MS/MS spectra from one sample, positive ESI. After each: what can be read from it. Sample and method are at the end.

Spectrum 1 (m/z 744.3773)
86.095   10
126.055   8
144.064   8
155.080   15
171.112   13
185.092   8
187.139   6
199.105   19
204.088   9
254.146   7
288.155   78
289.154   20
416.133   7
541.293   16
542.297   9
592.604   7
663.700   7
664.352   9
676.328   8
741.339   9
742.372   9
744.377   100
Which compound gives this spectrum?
Neutral losses: C8H13NO5 to 541.293. Fragments with one fitting formula: 126.055 C6H8NO2+, 86.095 C5H12N+. Retention time: 3.7 min.

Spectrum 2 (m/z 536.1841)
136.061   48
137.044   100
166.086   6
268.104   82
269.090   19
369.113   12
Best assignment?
Tentative formulas, best first: C17H35N3O14P+ 0.09. Retention time: 0.9 min.

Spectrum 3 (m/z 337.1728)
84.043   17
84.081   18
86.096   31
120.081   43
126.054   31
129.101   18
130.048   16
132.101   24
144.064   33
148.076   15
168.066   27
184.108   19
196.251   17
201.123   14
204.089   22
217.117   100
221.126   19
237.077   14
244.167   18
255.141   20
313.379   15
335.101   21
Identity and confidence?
Fragments with one fitting formula: 120.081 C8H10N+, 86.096 C5H12N+, 84.081 C5H10N+. Commonly read as 120.081 (phenylalanine immonium), 86.096 (leucine or isoleucine immonium), 84.081 (lysine or pipecolate immonium), though other structures fit. Retention time: 3.5 min.

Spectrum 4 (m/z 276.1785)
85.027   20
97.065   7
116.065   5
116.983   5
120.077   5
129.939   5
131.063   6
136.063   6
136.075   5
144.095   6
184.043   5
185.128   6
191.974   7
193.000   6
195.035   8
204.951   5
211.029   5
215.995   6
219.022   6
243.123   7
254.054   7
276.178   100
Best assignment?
Tentative composition C13H26NO5+. A better scan would help confirm this. Retention time: 3.0 min.

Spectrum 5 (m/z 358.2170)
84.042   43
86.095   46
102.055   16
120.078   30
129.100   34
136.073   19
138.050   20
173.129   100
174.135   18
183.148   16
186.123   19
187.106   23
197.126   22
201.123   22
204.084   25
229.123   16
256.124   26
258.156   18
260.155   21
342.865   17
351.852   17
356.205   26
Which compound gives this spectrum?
Fragments with one fitting formula: 102.055 C4H8NO2+, 86.095 C5H12N+. Commonly read as 86.095 (leucine or isoleucine immonium), though other structures fit. Retention time: 3.5 min.

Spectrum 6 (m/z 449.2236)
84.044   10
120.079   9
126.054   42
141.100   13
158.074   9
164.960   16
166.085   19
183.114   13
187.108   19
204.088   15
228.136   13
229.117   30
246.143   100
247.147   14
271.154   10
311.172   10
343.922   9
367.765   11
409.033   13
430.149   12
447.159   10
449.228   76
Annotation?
Neutral losses: C8H13NO5 to 246.143. Fragments with one fitting formula: 84.044 C4H6NO+. Retention time: 1.9 min.

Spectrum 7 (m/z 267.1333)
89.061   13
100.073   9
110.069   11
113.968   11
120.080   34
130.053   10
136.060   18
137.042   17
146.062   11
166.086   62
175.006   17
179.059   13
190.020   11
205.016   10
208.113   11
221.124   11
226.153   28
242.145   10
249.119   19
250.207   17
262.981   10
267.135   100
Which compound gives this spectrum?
Fragments: 166.086 C9H12NO2+, 120.080 C8H10N+. Tentatively H-Thr-Phe-OH, CC(O)C(N)C(=O)NC(Cc1ccccc1)C(=O)O or a related isomer (C13H18N2O4, [M+H]+). Retention time: 3.1 min.

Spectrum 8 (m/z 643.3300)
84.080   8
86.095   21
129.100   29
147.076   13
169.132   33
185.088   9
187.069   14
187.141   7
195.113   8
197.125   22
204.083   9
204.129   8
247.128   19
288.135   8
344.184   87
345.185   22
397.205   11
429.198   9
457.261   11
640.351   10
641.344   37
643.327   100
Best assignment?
Fragments with one fitting formula: 86.095 C5H12N+, 84.080 C5H10N+. Commonly read as 86.095 (leucine or isoleucine immonium), though other structures fit. Retention time: 4.0 min.

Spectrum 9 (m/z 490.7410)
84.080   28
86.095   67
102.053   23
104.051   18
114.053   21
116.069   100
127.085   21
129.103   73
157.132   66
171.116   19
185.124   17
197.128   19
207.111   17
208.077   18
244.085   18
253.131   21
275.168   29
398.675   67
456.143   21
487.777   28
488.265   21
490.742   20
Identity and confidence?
Fragments with one fitting formula: 116.069 C5H10NO2+, 86.095 C5H12N+, 84.080 C5H10N+. Commonly read as 86.095 (leucine or isoleucine immonium), 84.080 (lysine or pipecolate immonium), though other structures fit. Retention time: 4.2 min.

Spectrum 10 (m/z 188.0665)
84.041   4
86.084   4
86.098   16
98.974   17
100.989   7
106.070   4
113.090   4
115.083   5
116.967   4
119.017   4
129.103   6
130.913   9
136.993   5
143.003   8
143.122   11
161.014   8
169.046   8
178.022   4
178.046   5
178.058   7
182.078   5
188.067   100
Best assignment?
Tentative composition C9H11NNaO2+. Another ion of the same compound would help confirm this. Retention time: 0.7 min.

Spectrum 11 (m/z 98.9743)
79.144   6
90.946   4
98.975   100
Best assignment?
Likely inorganic or metal-containing ion. A better scan would help confirm this. Retention time: 2.0 min.

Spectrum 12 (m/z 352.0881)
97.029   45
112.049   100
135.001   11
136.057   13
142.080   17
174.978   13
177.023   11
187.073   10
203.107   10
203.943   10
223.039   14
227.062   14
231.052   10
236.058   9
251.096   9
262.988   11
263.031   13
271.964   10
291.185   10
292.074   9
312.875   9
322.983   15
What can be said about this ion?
Fragments with one fitting formula: 112.049 C4H6N3O+, 97.029 C5H5O2+. Retention time: 1.5 min.

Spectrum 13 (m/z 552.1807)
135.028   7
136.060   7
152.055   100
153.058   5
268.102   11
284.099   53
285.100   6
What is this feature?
Tentative formulas, best first: C24H30N3O12+ 0.13. Retention time: 1.2 min.

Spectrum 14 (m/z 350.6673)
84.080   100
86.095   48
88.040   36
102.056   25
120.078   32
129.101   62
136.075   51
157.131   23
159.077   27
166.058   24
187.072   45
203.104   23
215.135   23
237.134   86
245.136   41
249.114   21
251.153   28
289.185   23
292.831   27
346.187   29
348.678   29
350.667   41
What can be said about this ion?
Fragments with one fitting formula: 86.095 C5H12N+, 84.080 C5H10N+. Commonly read as 86.095 (leucine or isoleucine immonium), 84.080 (lysine or pipecolate immonium), though other structures fit. Retention time: 3.5 min.

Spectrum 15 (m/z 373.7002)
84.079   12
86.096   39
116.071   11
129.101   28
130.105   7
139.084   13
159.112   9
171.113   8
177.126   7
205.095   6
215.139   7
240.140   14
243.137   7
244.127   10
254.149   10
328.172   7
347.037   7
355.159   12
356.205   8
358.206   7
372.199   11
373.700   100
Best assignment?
Fragments with one fitting formula: 116.071 C5H10NO2+, 86.096 C5H12N+. Commonly read as 86.096 (leucine or isoleucine immonium), though other structures fit. Retention time: 3.6 min.

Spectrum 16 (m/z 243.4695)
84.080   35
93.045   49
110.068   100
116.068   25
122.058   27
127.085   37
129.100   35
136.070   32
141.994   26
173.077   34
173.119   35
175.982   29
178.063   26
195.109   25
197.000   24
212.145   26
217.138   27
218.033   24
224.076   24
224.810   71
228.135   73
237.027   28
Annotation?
Unassigned. Retention time: 3.1 min.

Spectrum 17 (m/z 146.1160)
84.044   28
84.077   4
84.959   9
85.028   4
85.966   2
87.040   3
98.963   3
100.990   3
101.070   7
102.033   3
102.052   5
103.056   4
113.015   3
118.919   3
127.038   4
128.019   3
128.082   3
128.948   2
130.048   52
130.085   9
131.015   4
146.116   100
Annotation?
Tentative composition C7H16NO2+. A better scan would help confirm this. Retention time: 0.4 min.

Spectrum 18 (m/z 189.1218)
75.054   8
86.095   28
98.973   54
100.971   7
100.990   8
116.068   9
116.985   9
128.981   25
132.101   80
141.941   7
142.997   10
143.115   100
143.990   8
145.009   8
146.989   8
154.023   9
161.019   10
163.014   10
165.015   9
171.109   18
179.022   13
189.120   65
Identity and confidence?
Neutral losses: CH2O2 to 143.115. Fragments with one fitting formula: 86.095 C5H12N+, 75.054 C2H7N2O+. Commonly read as 86.095 (leucine or isoleucine immonium), though other structures fit. Retention time: 1.4 min.

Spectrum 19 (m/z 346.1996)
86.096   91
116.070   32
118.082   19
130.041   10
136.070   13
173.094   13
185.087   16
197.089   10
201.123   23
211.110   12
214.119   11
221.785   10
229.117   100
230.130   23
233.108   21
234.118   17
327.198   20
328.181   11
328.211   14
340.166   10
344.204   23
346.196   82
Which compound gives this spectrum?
Assigned ions: 211.110 C15H15O+, 173.094 C12H13O+, 116.070 C5H10NO2+, 86.096 C5H12N+. Tentative composition C20H28NO4+. Retention time: 3.7 min.

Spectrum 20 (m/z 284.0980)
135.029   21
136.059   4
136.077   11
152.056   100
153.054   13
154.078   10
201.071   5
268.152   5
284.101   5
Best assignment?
Neutral losses: C5H8O4 to 152.056. Tentatively Guanosine, Nc1nc2c(ncn2C2OC(CO)C(O)C2O)c(=O)[nH]1 or a related isomer (C10H13N5O5, [M+H]+). Class: Purine nucleosides. Retention time: 0.5 min.
Ranked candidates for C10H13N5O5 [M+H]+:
  12% Guanosine, Nc1nc2c(ncn2C2OC(CO)C(O)C2O)c(=O)[nH]1
  5% Crotonoside, Nc1nc(O)nc2c1ncn2C1OC(CO)C(O)C1O
  83% other

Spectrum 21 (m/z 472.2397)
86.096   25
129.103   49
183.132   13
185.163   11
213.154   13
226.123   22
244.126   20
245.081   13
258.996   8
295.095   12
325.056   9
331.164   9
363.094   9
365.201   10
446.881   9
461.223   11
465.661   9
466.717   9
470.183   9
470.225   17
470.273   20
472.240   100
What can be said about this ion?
Fragments with one fitting formula: 129.103 C6H13N2O+, 86.096 C5H12N+. Commonly read as 86.096 (leucine or isoleucine immonium), though other structures fit. Retention time: 3.1 min.

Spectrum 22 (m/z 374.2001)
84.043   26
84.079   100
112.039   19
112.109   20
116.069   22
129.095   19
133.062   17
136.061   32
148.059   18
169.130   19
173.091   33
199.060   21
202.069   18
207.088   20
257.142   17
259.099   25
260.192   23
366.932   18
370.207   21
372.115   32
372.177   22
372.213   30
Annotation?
Fragments with one fitting formula: 116.069 C5H10NO2+, 112.039 C5H6NO2+, 84.079 C5H10N+. Commonly read as 84.079 (lysine or pipecolate immonium), though other structures fit. Retention time: 3.2 min.

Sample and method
Species: Mus musculus
Instrument: maXis
Health: autism spectrum disorder model
Dataset: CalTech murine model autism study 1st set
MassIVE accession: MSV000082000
